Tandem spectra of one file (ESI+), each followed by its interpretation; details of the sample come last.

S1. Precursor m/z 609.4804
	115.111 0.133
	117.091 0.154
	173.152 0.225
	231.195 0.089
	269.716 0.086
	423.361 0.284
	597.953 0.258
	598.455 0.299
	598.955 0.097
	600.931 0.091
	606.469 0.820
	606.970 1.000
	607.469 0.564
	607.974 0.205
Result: Tentative composition C35H65N2O6+. This ion alone may not settle the call. It comes off at 531 s.

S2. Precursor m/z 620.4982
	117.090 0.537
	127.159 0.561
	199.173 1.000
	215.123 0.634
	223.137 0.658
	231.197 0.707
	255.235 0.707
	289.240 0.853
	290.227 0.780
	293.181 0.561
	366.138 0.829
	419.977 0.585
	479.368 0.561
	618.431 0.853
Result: Tentative composition C36H71KNO4+. This ion alone may not settle the call. It comes off at 550 s.

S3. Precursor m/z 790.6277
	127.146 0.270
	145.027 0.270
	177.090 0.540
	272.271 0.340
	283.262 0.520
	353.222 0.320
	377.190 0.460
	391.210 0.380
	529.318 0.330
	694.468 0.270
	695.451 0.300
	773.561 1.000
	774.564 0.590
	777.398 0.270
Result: Tentative composition C44H89NO8P+. A better scan would help confirm this. It comes off at 402 s.

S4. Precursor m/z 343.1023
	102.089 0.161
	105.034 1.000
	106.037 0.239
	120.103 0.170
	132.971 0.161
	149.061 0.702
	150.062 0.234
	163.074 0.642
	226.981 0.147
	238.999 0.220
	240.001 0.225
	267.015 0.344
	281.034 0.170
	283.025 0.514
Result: Reads as calcium adduct ion (CaC18H23O2S+). It comes off at 323 s.

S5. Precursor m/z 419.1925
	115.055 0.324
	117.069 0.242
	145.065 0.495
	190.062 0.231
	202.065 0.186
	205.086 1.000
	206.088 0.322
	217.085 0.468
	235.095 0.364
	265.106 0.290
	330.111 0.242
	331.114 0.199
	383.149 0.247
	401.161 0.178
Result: Likely metal adduct ion. It comes off at 183 s.

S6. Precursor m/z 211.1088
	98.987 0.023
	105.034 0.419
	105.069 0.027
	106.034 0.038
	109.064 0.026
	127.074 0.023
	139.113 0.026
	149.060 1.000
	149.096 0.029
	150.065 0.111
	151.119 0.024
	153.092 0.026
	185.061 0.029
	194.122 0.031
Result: Tentative composition C8H20O4P+. The call may need more than this one scan. Much of the strong signal is not assigned to this ion. It comes off at 192 s.

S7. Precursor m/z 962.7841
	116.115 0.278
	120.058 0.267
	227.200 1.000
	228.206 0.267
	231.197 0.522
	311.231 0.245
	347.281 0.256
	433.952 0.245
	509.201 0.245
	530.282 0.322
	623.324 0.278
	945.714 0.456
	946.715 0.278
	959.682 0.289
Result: Tentative composition C54H108NO12+. This ion alone may not settle the call. It comes off at 483 s.

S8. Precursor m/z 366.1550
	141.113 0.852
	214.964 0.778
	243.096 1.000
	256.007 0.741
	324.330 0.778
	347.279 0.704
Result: Tentative composition C16H25NNaO7+. This ion alone may not settle the call. It comes off at 581 s.

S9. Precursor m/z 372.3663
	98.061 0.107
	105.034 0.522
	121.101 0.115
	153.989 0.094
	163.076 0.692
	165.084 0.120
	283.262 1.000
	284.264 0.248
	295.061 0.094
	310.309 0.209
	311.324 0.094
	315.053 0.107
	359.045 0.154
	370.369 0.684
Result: Tentative composition C22H47N2O2+. What was isolated is the M+1 isotope of that ion. It comes off at 364 s.

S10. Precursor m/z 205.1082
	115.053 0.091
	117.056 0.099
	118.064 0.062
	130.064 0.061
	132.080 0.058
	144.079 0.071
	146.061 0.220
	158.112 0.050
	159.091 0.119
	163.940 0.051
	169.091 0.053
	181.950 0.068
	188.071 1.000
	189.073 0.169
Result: Tentative composition C10H13N4O+. This ion alone may not settle the call. It comes off at 56 s.

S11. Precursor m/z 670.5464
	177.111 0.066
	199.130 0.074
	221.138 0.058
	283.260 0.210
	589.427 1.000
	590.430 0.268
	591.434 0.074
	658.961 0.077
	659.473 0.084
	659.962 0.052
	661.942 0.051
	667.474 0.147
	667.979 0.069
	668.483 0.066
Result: Fragments: 283.260 C18H35O2+, 199.130 C11H19O3+. Tentative composition C35H76NO10+. Much of the strong signal is not assigned to this ion. It comes off at 456 s.

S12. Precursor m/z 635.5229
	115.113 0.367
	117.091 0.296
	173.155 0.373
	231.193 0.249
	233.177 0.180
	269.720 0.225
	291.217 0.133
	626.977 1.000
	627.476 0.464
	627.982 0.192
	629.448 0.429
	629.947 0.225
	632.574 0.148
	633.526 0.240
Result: Tentative composition C39H71O6+. A better scan would help confirm this. It comes off at 542 s.

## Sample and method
Species: Homo sapiens
Mass spectrometer: maXis
Study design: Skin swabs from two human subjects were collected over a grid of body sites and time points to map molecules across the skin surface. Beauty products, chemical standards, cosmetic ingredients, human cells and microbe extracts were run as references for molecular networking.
Material: skin swab
Dataset: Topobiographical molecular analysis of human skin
